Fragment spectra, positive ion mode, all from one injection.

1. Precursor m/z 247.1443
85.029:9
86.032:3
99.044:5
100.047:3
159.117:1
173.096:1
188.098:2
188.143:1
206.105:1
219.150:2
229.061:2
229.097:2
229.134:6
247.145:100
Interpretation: Tentative composition C14H19N2O2+. May be an in-source fragment. Retention 3.4 min.
Assigned peaks: 247.145 = C14H19N2O2+ (precursor); 229.134 = C14H17N2O+ loss of H2O; 206.105 = C11H14N2O2+•; 188.143 = C13H18N+ loss of CHNO2; 173.096 = C12H13O+ loss of C2H6N2O; 159.117 = C12H15+ loss of C2H4N2O2; 99.044 = C5H7O2+; 85.029 = C4H5O2+

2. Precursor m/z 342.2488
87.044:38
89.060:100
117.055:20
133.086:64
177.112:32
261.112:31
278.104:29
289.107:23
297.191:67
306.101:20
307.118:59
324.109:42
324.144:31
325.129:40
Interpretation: Mass differences fit C2H7N to 297.191. By mass alone: 133.086 C6H13O3+, 117.055 C5H9O3+, 89.060 C4H9O2+, 87.044 C4H7O2+. Commonly read as 133.086 (polyethylene glycol unit), 89.060 (polyethylene glycol unit), though other structures fit. Retention 3.5 min.

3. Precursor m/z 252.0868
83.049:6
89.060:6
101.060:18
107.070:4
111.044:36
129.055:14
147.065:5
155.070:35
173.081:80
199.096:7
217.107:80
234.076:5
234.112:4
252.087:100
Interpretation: By mass alone: 173.081 C8H13O4+, 155.070 C8H11O3+, 129.055 C6H9O3+, 111.044 C6H7O2+, 101.060 C5H9O2+, 89.060 C4H9O2+, 83.049 C5H7O+. Retention 3.5 min.

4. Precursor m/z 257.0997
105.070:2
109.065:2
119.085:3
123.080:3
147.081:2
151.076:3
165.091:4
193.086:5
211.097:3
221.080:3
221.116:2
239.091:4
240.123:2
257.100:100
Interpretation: The ion is C10H18NaO6+. This ion alone may not settle the call. Retention 3.6 min.
Assigned peaks: 257.100 = C10H18NaO6+ (precursor); 165.091 = C10H13O2+ loss of H5NaO4; 151.076 = C9H11O2+; 123.080 = C8H11O+; 119.085 = C9H11+; 109.065 = C7H9O+; 105.070 = C8H9+

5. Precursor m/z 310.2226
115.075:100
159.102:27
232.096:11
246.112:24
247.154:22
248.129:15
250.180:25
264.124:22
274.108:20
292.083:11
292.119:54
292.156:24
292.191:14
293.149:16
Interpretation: C14H32NO6+; most likely C14H28O6 as [M+NH4]+. No structure assigned. Retention 3.7 min.

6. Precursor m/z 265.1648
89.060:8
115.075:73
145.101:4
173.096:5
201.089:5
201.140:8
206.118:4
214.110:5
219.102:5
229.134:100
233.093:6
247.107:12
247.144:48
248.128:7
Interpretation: By mass alone: 115.075 C6H11O2+, 89.060 C4H9O2+. Retention 3.7 min.

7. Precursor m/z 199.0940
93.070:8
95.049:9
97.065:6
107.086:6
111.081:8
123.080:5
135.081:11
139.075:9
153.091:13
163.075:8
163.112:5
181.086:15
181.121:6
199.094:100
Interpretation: C8H16NaO4+; most likely C8H16O4 as [M+Na]+. No structure assigned. This ion alone may not settle the call. Retention 3.7 min.
Assigned peaks: 199.094 = C8H16NaO4+ (precursor); 139.075 = C8H11O2+ loss of H5NaO2; 123.080 = C8H11O+ loss of H5NaO3; 111.081 = C7H11O+ loss of CH5NaO3; 107.086 = C8H11+ loss of H5NaO4; 97.065 = C6H9O+; 95.049 = C6H7O+; 93.070 = C7H9+

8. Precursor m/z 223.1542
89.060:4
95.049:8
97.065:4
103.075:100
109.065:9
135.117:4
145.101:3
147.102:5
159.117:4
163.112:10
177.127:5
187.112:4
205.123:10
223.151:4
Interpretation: [M+H]+ of C10H22O5; a weak lead is Tetraglyme, COCCOCCOCCOCCOC or something close to it. Retention 3.8 min.
Assigned peaks: 147.102 = C7H15O3+ loss of C3H8O2; 109.065 = C7H9O+; 103.075 = C5H11O2+; 97.065 = C6H9O+; 95.049 = C6H7O+

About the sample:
Source given for the study: environmental samples
Acquired on: Q Exactive
Preparation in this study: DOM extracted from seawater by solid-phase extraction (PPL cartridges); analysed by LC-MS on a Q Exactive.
Sample: setting: coral reef; method: Q Exactive LC-MS; extract: solid-phase extraction (PPL); material: coral reef seawater dissolved organic matter
Study: DOM - Curacao Coral Reef
MassIVE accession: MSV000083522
